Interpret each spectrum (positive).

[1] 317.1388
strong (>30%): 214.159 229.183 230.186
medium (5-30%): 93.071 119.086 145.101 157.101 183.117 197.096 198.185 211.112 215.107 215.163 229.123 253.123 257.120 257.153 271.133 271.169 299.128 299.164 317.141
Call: Precursor loses CH2O2 to 271.133. The ion is C18H21O5+. A better scan would help confirm this. Elutes at 6.4 min.

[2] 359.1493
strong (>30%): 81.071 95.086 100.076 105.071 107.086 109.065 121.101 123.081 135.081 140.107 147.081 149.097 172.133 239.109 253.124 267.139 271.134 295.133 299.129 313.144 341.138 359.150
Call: Precursor loses H2O to 341.138, CH2O2 to 313.144, C2H4O2 to 299.129, CH2O2 + H2O to 295.133. Peaks explained: 341.138 C20H21O5+, 313.144 C19H21O4+, 299.129 C18H19O4+, 253.124 C17H17O2+, 95.086 C7H11+, 81.071 C6H9+. The ion is C20H23O6+. Elutes at 6.4 min.

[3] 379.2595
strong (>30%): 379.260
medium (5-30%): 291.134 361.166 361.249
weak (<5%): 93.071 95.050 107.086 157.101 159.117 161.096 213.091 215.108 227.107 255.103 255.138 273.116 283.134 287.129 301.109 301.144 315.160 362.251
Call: Precursor loses H2O to 361.249. Fragment formulas: 361.249 C21H33N2O3+, 157.101 C12H13+, 95.050 C6H7O+. Ion formula probably C21H35N2O4+. Elutes at 6.4 min.

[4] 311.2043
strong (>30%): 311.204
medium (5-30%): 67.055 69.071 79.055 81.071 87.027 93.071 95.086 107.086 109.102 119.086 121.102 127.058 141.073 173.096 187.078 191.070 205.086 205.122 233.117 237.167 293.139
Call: Formula candidates: C18H31O2S+ 0.74. Under C18H31O2S+: assigned ions: 237.167 C15H25S+, 109.102 C8H13+, 107.086 C8H11+, 95.086 C7H11+. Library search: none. Elutes at 6.5 min.

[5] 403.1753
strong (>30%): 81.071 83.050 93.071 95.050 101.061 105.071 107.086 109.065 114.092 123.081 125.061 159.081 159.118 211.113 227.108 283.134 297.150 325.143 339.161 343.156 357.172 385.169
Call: Precursor loses CH2O2 to 357.172, C2H4O2 to 343.156, CH2O2 + H2O to 339.161. Peaks explained: 343.156 C20H23O5+, 283.134 C18H19O3+, 109.065 C7H9O+, 93.071 C7H9+. C22H27O7+; most likely C22H26O7 as [M+H]+. No structure assigned. Elutes at 6.5 min.

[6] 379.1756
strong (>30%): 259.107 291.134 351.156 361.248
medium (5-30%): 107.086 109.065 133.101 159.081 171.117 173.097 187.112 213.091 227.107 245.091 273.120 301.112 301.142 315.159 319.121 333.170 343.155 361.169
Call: Precursor loses 2 H2O to 343.155, CH2O2 to 333.170, CH2O2 + H2O to 315.159. Fragment formulas: 227.107 C15H15O2+, 213.091 C14H13O2+, 187.112 C13H15O+. C20H27O7+; most likely C20H26O7 as [M+H]+. No structure assigned. Elutes at 6.5 min.

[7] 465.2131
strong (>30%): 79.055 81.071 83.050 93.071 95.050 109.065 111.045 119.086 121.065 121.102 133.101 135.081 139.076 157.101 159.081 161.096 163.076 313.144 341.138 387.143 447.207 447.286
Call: Assigned ions: 163.076 C10H11O2+, 121.065 C8H9O+, 81.071 C6H9+. C24H33O9+; most likely C24H32O9 as [M+H]+. No structure assigned. Elutes at 6.5 min.

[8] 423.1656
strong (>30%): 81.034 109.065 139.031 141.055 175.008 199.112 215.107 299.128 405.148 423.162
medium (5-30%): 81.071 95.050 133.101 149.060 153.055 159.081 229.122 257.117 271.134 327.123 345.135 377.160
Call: Precursor loses CH2O2 to 377.160. Assigned ions: 141.055 C7H9O3+, 81.034 C5H5O+. Ion formula probably C21H27O9+. Elutes at 6.5 min.

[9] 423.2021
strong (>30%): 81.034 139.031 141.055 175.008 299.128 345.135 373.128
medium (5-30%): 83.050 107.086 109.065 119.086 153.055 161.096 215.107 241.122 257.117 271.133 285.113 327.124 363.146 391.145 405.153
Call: Assigned ions: 141.055 C7H9O3+, 81.034 C5H5O+. C22H31O8+; most likely C22H30O8 as [M+H]+. No structure assigned. Elutes at 6.5 min.

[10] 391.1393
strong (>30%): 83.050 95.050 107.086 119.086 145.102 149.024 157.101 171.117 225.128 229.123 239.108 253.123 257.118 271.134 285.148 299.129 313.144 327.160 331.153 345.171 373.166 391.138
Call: Fragment formulas: 313.144 C19H21O4+, 239.108 C16H15O2+, 149.024 C8H5O3+, 107.086 C8H11+. Ion formula probably C20H23O8+. Elutes at 6.5 min.

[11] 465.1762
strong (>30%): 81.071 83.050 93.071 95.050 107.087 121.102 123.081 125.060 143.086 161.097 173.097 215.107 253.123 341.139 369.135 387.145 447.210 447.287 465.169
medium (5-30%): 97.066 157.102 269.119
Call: Fragment formulas: 93.071 C7H9+, 83.050 C5H7O+, 81.071 C6H9+. C23H29O10+; most likely C23H28O10 as [M+H]+. No structure assigned. Elutes at 6.5 min.

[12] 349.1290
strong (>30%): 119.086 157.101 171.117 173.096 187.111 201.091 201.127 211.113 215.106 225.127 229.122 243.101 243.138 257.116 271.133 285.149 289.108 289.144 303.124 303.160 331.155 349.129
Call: Precursor loses CH2O2 to 303.124, C2H4O2 to 289.108, C6H8O6 to 173.096. Ion formula probably C18H21O7+. Elutes at 6.6 min.

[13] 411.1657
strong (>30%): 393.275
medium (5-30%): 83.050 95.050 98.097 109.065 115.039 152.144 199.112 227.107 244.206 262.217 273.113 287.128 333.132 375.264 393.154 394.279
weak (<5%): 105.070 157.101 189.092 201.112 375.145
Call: C20H27O9+; most likely C20H26O9 as [M+H]+. No structure assigned. Elutes at 6.6 min.

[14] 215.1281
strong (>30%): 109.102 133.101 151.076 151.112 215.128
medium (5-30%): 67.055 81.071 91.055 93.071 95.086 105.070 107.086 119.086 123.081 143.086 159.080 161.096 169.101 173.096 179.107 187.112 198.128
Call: Precursor loses 2 H2O to 179.107, 3 H2O to 161.096, CH2O2 + H2O to 151.112. Peaks explained: 161.096 C11H13O+, 151.112 C10H15O+, 151.076 C9H11O2+, 109.102 C8H13+. Tentatively the lipid FA 11:2;O2 (C11H18O4, [M+H]+). Elutes at 6.6 min.

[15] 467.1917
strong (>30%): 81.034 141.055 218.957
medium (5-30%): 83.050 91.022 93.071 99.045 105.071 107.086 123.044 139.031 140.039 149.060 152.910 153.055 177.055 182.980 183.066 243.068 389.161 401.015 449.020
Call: The ion is C23H31O10+. A better scan would help confirm this. Elutes at 6.7 min.

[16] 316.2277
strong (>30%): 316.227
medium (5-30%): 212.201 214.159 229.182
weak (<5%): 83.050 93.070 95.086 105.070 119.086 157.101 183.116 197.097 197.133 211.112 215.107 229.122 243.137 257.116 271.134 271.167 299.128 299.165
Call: Assigned ions: 229.122 C15H17O2+, 215.107 C14H15O2+, 214.159 C15H20N+, 212.201 C13H26NO+, 197.133 C15H17+, 157.101 C12H13+. Ion formula probably C20H30NO2+. Elutes at 6.7 min.

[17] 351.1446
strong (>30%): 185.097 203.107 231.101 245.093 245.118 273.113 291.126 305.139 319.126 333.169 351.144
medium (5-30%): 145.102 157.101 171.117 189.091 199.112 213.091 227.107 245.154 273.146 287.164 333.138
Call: Precursor loses CH2O2 to 305.139, C6H10O5 to 189.091. Fragments: 305.139 C17H21O5+, 273.113 C16H17O4+, 245.118 C15H17O3+, 203.107 C13H15O2+, 199.112 C14H15O+, 185.097 C13H13O+. C18H23O7+; most likely C18H22O7 as [M+H]+. No structure assigned. Elutes at 6.8 min.

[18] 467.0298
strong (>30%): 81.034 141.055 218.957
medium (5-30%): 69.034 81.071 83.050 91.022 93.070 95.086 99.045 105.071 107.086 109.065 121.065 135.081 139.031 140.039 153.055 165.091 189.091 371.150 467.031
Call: Low-mass fragments fit 105.071 C8H9+, 83.050 C5H7O+, 81.034 C5H5O+. Formula: undetermined. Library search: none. Elutes at 6.8 min.

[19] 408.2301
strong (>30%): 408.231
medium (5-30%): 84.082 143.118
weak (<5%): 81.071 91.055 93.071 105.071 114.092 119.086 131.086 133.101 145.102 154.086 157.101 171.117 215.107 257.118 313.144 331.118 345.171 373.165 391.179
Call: Low-mass fragments fit 119.086 C9H11+, 91.055 C7H7+, 84.082 C5H10N+. Often a marker: 91.055 (benzyl or tropylium), 84.082 (lysine or pipecolate immonium); isomers are possible. Formula: undetermined. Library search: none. Elutes at 6.8 min.

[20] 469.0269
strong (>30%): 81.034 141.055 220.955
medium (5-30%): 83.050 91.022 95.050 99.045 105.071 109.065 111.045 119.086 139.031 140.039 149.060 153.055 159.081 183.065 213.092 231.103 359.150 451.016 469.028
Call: Low-mass fragments fit 99.045 C5H7O2+, 83.050 C5H7O+, 81.034 C5H5O+. Formula: undetermined. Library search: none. Elutes at 6.8 min.

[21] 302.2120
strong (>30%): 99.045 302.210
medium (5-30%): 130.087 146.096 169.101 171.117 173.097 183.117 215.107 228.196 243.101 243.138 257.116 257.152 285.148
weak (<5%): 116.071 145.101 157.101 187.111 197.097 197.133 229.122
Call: Formula candidates: C19H28NO2+ 0.68. If right, neutral C19H27NO2, [M+H]+. Under C19H28NO2+: fragment formulas: 146.096 C10H12N+, 130.087 C6H12NO2+, 99.045 C5H7O2+. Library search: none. Elutes at 6.8 min.

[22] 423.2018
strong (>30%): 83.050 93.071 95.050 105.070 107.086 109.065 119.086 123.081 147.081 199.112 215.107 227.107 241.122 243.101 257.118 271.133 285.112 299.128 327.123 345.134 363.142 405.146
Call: Peaks explained: 345.134 C19H21O6+, 257.118 C16H17O3+, 109.065 C7H9O+, 83.050 C5H7O+. C22H31O8+; most likely C22H30O8 as [M+H]+. No structure assigned. Elutes at 6.9 min.

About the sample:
Source given for the study: environmental samples
Preparation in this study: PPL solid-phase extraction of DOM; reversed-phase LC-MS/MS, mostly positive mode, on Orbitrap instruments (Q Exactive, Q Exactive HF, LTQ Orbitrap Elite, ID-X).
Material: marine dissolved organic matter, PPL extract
Method: laboratory 12
Extract: PPL solid-phase extraction
Data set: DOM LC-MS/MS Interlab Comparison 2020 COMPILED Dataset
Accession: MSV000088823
